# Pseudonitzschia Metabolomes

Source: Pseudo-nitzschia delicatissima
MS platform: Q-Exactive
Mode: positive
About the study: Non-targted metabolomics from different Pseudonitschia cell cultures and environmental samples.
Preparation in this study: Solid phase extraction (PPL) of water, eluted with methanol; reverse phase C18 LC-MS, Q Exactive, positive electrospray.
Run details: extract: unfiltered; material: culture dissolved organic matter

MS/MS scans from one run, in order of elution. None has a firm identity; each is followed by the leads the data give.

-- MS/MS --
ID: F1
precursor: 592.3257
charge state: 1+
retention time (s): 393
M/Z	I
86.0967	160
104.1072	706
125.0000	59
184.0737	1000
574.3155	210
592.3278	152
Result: Tentatively 2-(prostaglandin H2)-glycero-3-phosphocholine, CCCCCC(O)C=CC1C2CC(OO2)C1CC=CCCCC(=O)OC(CO)COP(=O)([O-])OCC[N+](C)(C)C or a related isomer (C28H50NO10P, [M+H]+). Likely class: Fatty Acyls. Estimated probability 0.51.
Chance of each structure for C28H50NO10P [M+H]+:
- 2-(prostaglandin H2)-glycero-3-phosphocholine, CCCCCC(O)C=CC1C2CC(OO2)C1CC=CCCCC(=O)OC(CO)COP(=O)([O-])OCC[N+](C)(C)C 16%
- 2-(prostaglandin E2)-glycero-3-phosphocholine, CCCCCC(O)C=CC1C(O)CC(=O)C1CC=CCCCC(=O)OC(CO)COP(=O)([O-])OCC[N+](C)(C)C 12%
- not listed 72%
Annotated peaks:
- 86.0967 C5H12N+
- 104.1072 C5H14NO+
- 125.0000 C2H6O4P+
- 184.0737 C5H15NO4P+
- 574.3155 C28H49NO9P+ (loss of H2O)
- 592.3278 precursor

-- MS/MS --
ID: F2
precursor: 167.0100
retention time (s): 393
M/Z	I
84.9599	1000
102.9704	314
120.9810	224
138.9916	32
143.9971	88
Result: Probably not a sample metabolite as such: calcium adduct ion, CaC3H8N2O2Na+. Estimated probability 0.86.

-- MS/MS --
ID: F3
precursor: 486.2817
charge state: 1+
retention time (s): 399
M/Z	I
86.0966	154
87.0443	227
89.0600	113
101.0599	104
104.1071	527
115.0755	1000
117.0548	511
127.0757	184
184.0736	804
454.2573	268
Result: Tentatively the lipid LPC 13:0;O2 (C21H44NO9P, [M+H]+). Estimated probability 0.58.
Annotated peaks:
- 86.0966 C5H12N+
- 87.0443 C4H7O2+
- 89.0600 C4H9O2+
- 101.0599 C5H9O2+
- 104.1071 C5H14NO+
- 115.0755 C6H11O2+
- 117.0548 C5H9O3+
- 127.0757 C7H11O2+
- 184.0736 C5H15NO4P+
- 454.2573 C20H41NO8P+ (loss of CH4O)

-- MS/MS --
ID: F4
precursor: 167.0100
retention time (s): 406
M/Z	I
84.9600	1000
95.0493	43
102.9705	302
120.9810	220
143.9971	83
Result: Probably not a sample metabolite as such: calcium adduct ion, CaC3H8N2O2Na+. Estimated probability 0.86.

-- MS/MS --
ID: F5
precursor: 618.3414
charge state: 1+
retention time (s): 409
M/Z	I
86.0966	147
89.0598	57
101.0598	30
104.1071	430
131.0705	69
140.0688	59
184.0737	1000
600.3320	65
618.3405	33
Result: Formula candidates: C35H49NNaO7+ 0.46. Small ions: 131.0705 C6H11O3+, 104.1071 C5H14NO+, 89.0598 C4H9O2+, 86.0966 C5H12N+. Possible markers: 104.1071 (choline).

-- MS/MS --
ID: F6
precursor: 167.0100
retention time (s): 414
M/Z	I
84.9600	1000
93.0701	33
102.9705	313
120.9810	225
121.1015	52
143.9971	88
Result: Probably not a sample metabolite as such: calcium adduct ion, CaC3H8N2O2Na+. Estimated probability 0.86.

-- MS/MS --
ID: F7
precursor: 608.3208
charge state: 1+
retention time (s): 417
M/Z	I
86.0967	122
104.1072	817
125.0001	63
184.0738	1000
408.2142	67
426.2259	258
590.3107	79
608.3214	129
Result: Formula candidates: C28H51NO11P+ 0.73; C33H47NNaO8+ 0.12. The first would be C28H50NO11P as [M+H]+. If C28H51NO11P+: fragments: 590.3107 C28H49NO10P+, 426.2259 C18H37NO8P+, 408.2142 C18H35NO7P+, 184.0738 C5H15NO4P+, 125.0001 C2H6O4P+, 104.1072 C5H14NO+, 86.0967 C5H12N+.

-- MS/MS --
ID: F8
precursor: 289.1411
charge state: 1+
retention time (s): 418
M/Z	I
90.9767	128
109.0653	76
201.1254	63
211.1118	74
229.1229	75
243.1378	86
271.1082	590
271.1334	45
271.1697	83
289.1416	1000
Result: C15H22NaO4+; most likely C15H22O4 as [M+Na]+. No structure assigned.

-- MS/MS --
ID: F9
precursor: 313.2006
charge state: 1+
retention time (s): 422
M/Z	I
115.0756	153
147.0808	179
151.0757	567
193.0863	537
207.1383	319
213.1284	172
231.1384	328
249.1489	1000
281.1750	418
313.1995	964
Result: Formula candidates: C17H29O5+ 0.87. If C17H29O5+: assigned ions: 281.1750 C16H25O4+, 249.1489 C15H21O3+, 231.1384 C15H19O2+, 213.1284 C15H17O+, 207.1383 C13H19O2+, 151.0757 C9H11O2+, 147.0808 C10H11O+, 115.0756 C6H11O2+. Mass differences fit CH4O to 281.1750.

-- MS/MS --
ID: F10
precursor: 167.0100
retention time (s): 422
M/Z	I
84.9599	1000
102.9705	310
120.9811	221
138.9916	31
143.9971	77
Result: Probably not a sample metabolite as such: calcium adduct ion, CaC3H8N2O2Na+. Estimated probability 0.86.

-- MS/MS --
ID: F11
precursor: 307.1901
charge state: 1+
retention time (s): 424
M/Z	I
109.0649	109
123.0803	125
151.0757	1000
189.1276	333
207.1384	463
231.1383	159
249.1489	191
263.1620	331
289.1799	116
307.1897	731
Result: Tentative composition C18H27O4+. A better scan would help confirm this. Estimated probability 0.85.
Annotated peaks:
- 109.0649 C7H9O+ (loss of C11H18O3)
- 123.0803 C8H11O+ (loss of C10H16O3)
- 151.0757 C9H11O2+ (loss of C9H16O2)
- 189.1276 C13H17O+ (loss of C5H10O3)
- 207.1384 C13H19O2+ (loss of C5H8O2)
- 231.1383 C15H19O2+ (loss of C3H8O2)
- 249.1489 C15H21O3+ (loss of C3H6O)
- 289.1799 C18H25O3+ (loss of H2O)
- 307.1897 precursor

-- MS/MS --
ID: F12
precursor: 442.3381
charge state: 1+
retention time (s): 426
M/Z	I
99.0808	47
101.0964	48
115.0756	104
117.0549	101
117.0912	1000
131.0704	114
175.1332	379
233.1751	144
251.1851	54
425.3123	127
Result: Likely PPG (7), CC(O)COC(C)COC(C)COC(C)COC(C)COC(C)COC(C)CO (C21H44O8, [M+NH4]+). Likely class: Organooxygen compounds. Estimated probability 0.75.
Chance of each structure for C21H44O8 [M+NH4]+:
- PPG (7), CC(O)COC(C)COC(C)COC(C)COC(C)COC(C)COC(C)CO 75%
- CC(O)COCC(C)OCC(C)OCC(C)OCC(C)OCC(C)OCC(C)O 4%
- not listed 21%
Annotated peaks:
- 99.0808 C6H11O+
- 101.0964 C6H13O+
- 115.0756 C6H11O2+
- 117.0549 C5H9O3+
- 117.0912 C6H13O2+
- 131.0704 C6H11O3+
- 175.1332 C9H19O3+
- 233.1751 C12H25O4+
- 251.1851 C12H27O5+ (loss of C9H21NO3)
- 425.3123 C21H45O8+ (loss of NH3)

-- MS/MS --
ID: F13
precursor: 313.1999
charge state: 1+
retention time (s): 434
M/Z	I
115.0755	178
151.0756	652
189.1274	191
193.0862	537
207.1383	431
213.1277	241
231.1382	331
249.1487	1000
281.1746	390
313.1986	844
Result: Formula candidates: C17H29O5+ 0.62. If C17H29O5+: assigned ions: 281.1746 C16H25O4+, 249.1487 C15H21O3+, 231.1382 C15H19O2+, 213.1277 C15H17O+, 207.1383 C13H19O2+, 151.0756 C9H11O2+, 115.0755 C6H11O2+. Mass differences fit CH4O to 281.1746.

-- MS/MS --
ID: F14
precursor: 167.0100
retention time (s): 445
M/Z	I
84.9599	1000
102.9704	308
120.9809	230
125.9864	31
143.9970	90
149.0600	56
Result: Probably not a sample metabolite as such: calcium adduct ion, CaC3H8N2O2Na+. Estimated probability 0.86.

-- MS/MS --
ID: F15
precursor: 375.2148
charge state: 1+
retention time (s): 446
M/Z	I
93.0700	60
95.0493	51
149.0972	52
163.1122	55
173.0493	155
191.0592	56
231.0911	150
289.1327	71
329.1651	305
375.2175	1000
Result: Small ions: 163.1122 C11H15O+, 95.0493 C6H7O+, 93.0700 C7H9+.

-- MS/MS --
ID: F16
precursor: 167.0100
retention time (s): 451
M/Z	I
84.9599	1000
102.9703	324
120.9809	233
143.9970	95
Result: Probably not a sample metabolite as such: calcium adduct ion, CaC3H8N2O2Na+. Estimated probability 0.86.

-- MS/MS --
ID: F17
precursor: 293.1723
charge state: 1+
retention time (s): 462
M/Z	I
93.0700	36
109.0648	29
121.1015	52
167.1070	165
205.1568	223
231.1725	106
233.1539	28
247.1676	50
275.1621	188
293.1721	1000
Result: C15H26NaO4+; most likely C15H26O4 as [M+Na]+. No structure assigned. Estimated probability 0.77.
Annotated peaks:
- 93.0700 C7H9+
- 109.0648 C7H9O+ (loss of C8H17NaO3)
- 121.1015 C9H13+ (loss of C6H13NaO4)
- 167.1070 C10H15O2+ (loss of C5H11NaO2)
- 205.1568 C12H22NaO+ (loss of C3H4O3)
- 231.1725 C14H24NaO+ (loss of CH2O3)
- 233.1539 C15H21O2+ (loss of H5NaO2)
- 247.1676 C14H24NaO2+ (loss of CH2O2)
- 275.1621 C15H24NaO3+ (loss of H2O)
- 293.1721 precursor

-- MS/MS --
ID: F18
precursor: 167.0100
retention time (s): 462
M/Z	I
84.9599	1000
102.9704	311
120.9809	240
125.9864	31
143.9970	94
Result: Probably not a sample metabolite as such: calcium adduct ion, CaC3H8N2O2Na+. Estimated probability 0.86.

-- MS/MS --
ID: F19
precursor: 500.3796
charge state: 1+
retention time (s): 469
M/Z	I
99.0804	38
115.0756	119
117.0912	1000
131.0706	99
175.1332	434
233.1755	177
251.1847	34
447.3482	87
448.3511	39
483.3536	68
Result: Likely PPG (8), CC(O)COC(C)COC(C)COC(C)COC(C)COC(C)COC(C)COC(C)CO (C24H50O9, [M+NH4]+). Likely class: Organooxygen compounds. Estimated probability 0.77.
Chance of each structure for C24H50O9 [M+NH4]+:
- PPG (8), CC(O)COC(C)COC(C)COC(C)COC(C)COC(C)COC(C)COC(C)CO 77%
- OCCCOCCCOCCCOCCCOCCCOCCCOCCCOCCCO 5%
- CC(O)COC(C)COC(C)COC(C)COCC(C)OCC(C)OCC(C)OCC(C)O 4%
- not listed 14%
Annotated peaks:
- 115.0756 C6H11O2+
- 117.0912 C6H13O2+
- 131.0706 C6H11O3+
- 175.1332 C9H19O3+
- 233.1755 C12H25O4+
- 483.3536 C24H51O9+ (loss of NH3)

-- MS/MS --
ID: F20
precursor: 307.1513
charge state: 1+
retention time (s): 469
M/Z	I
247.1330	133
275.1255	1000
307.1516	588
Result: C15H24NaO5+; most likely C15H24O5 as [M+Na]+. No structure assigned. A better scan would help confirm this. Estimated probability 0.87.
Chance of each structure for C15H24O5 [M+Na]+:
- Dihydroartemisinin, CC1CCC2C(C)C(O)OC3OC4(C)CCC1C32OO4 30%
- CC1CCC2C(C)C(O)OC3OCC4(C)CC1C32OO4 16%
- CC(C=O)C1CCC(C)C2CCC3(C)OOC12C(O)O3 13%
- CC1C(O)OC2OC3(C)CCC4(C)CCCC1C24OO3 4%
- CC1CCC2C(C)C(O)OC3OC4(C)OC32C1CC4O 3%
- not listed 34%
Annotated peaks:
- 247.1330 C15H19O3+ (loss of H5NaO2)
- 275.1255 C14H20NaO4+ (loss of CH4O)
- 307.1516 precursor

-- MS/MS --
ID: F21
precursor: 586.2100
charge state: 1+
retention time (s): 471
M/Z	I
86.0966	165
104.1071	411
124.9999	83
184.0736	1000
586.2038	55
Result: Small ions: 104.1071 C5H14NO+, 86.0966 C5H12N+. Possible markers: 104.1071 (choline).

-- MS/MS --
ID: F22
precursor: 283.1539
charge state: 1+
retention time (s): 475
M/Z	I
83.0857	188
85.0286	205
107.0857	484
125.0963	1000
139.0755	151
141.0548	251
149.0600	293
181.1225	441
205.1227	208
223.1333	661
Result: C15H23O5+; most likely C15H22O5 as [M+H]+. No structure assigned. Estimated probability 0.89.
Annotated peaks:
- 83.0857 C6H11+
- 85.0286 C4H5O2+ (loss of C11H18O3)
- 107.0857 C8H11+ (loss of C7H12O5)
- 125.0963 C8H13O+ (loss of C7H10O4)
- 139.0755 C8H11O2+ (loss of C7H12O3)
- 141.0548 C7H9O3+ (loss of C8H14O2)
- 149.0600 C9H9O2+ (loss of C6H14O3)
- 181.1225 C11H17O2+ (loss of C4H6O3)
- 205.1227 C13H17O2+ (loss of C2H6O3)
- 223.1333 C13H19O3+ (loss of C2H4O2)

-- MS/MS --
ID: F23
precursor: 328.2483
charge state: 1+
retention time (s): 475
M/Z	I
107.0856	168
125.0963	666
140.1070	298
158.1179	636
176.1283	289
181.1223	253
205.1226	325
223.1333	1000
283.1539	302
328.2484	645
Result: Tentative composition C18H34NO4+. Estimated probability 0.61.
Annotated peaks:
- 107.0856 C8H11+
- 125.0963 C8H13O+
- 140.1070 C8H14NO+ (loss of C10H20O3)
- 158.1179 C8H16NO2+ (loss of C10H18O2)
- 176.1283 C8H18NO3+ (loss of C10H16O)
- 181.1223 C11H17O2+ (loss of C7H17NO2)
- 328.2484 precursor

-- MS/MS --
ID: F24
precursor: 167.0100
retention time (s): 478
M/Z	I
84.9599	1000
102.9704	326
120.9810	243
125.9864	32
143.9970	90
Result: Probably not a sample metabolite as such: calcium adduct ion, CaC3H8N2O2Na+. Estimated probability 0.86.

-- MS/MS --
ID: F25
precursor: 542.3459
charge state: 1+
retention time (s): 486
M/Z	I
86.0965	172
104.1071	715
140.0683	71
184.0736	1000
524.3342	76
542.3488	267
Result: Tentatively the lipid LPC 17:0;O2 (C25H52NO9P, [M+H]+). Estimated probability 0.69.
Annotated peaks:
- 86.0965 C5H12N+
- 104.1071 C5H14NO+
- 184.0736 C5H15NO4P+
- 524.3342 C25H51NO8P+ (loss of H2O)
- 542.3488 precursor

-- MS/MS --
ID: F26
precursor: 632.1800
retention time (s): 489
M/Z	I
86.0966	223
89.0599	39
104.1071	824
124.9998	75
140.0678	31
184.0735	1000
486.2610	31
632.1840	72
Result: Formula candidates: C24H35NNaO17+ 0.64. The first would be C24H35NO17 as [M+Na]+. If C24H35NNaO17+: peaks explained: 184.0735 C10H11NNaO+, 104.1071 C5H14NO+, 86.0966 C5H12N+.

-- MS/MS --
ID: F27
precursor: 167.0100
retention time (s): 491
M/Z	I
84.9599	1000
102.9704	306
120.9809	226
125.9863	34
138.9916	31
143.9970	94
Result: Probably not a sample metabolite as such: calcium adduct ion, CaC3H8N2O2Na+. Estimated probability 0.86.

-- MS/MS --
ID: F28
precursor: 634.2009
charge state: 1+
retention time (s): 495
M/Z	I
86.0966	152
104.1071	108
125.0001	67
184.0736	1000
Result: Formula candidates: C30H33N3NaO11+ 0.18. Small ions: 104.1071 C5H14NO+, 86.0966 C5H12N+.

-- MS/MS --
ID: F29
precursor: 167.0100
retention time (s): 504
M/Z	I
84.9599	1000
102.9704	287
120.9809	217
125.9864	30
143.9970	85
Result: Probably not a sample metabolite as such: calcium adduct ion, CaC3H8N2O2Na+. Estimated probability 0.86.

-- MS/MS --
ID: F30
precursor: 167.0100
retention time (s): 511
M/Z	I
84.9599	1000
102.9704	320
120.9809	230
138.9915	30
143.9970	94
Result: Probably not a sample metabolite as such: calcium adduct ion, CaC3H8N2O2Na+. Estimated probability 0.86.

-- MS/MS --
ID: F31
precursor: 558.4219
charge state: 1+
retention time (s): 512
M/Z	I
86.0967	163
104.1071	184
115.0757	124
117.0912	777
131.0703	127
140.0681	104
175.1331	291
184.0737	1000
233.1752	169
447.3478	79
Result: Small ions: 131.0703 C6H11O3+, 117.0912 C6H13O2+, 115.0757 C6H11O2+, 104.1071 C5H14NO+, 86.0967 C5H12N+. Possible markers: 104.1071 (choline).

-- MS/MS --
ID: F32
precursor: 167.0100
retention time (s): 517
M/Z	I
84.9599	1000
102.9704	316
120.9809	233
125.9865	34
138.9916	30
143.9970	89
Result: Probably not a sample metabolite as such: calcium adduct ion, CaC3H8N2O2Na+. Estimated probability 0.86.

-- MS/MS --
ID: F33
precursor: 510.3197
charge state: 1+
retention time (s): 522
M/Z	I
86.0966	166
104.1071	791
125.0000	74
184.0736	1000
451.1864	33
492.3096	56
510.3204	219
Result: Tentatively the lipid LPC 16:1;O (C24H48NO8P, [M+H]+). Estimated probability 0.95.
Annotated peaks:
- 86.0966 C5H12N+
- 104.1071 C5H14NO+
- 125.0000 C2H6O4P+
- 184.0736 C5H15NO4P+
- 492.3096 C24H47NO7P+ (loss of H2O)
- 510.3204 precursor

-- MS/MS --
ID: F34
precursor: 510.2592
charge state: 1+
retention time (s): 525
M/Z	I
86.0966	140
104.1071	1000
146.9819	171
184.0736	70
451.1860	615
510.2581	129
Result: Likely the lipid LPC 16:4 (C24H42NO7P, [M+Na]+). Estimated probability 0.75.
Annotated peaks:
- 86.0966 C5H12N+
- 104.1071 C5H14NO+
- 146.9819 C2H5NaO4P+
- 451.1860 C21H33NaO7P+ (loss of C3H9N)
- 510.2581 precursor
